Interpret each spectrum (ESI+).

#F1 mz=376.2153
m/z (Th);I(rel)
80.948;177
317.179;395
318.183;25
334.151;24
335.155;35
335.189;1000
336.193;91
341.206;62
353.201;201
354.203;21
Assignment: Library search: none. Candidate ion formulas, none certain: C18H34NO5S+, score 0.09. Elutes at 4.4 min.

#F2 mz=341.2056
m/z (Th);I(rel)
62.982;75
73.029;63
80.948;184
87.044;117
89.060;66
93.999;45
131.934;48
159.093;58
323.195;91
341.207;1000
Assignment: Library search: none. No confident formula. Mass differences fit H2O to 323.195. Fragments with one fitting formula: 89.060 C4H9O2+, 87.044 C4H7O2+, 73.029 C3H5O2+. Possible markers: 89.060 (polyethylene glycol unit). Elutes at 4.4 min.

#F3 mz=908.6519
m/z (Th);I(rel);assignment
57.070;238;C4H9+
71.086;273;C5H11+
73.065;60;C4H9O+
80.948;53;
85.101;188;C6H13+
87.044;170;C4H7O2+
89.060;1000;C4H9O2+
133.086;553;C6H13O3+
177.112;169;C8H17O4+
335.370;49;
Assignment: Tentatively CCCCCCCCCCCCOCCOCCOCCOCCOCCOCCOCCOCCOCCOCCOCCOCCOCCOCCOCCOCCO or a related isomer (C44H90O17, [M+NH4]+). Confidence 0.51. Elutes at 4.8 min.
Chance of each structure for C44H90O17 [M+NH4]+: 0.25 CCCCCCCCCCCCOCCOCCOCCOCCOCCOCCOCCOCCOCCOCCOCCOCCOCCOCCOCCOCCO | 0.75 something else

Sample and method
Source given for the study: environmental samples
Mass spectrometer: Q Exactive
Preparation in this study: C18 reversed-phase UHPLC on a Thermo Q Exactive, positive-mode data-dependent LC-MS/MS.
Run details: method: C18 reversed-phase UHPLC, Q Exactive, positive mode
Project: EMP 500 Metabolomics
